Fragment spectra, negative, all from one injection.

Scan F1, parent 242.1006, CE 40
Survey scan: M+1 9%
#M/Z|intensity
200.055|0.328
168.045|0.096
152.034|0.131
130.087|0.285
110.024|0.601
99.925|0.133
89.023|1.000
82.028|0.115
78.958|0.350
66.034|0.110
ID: Unknown. Retention time: 1.2 min.

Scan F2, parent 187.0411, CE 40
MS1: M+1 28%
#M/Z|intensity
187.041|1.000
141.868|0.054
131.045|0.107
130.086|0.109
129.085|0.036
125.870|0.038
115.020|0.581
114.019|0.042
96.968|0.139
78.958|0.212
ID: Not annotated. Retention time: 1.3 min.

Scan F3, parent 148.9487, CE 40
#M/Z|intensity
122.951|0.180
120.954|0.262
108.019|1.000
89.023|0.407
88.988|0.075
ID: Likely inorganic or metal-containing ion. Estimated probability 0.80. The spectrum may be mixed. Retention time: 1.3 min.

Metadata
Sample origin: Homo sapiens
Mass spectrometer: Thermo Q Exactive HF-X Orbitrap
Strain: SNU-668 Erastin-resistant
Method: negative ion mode
Genotype: non-targeting control shRNA
Material: gastric cancer cells
Run details: chromatography: Reversed phase; ACQUITY UPLC HSS T3 (100 x 2.1 mm, 1.8 µm); treatment: Control
Study: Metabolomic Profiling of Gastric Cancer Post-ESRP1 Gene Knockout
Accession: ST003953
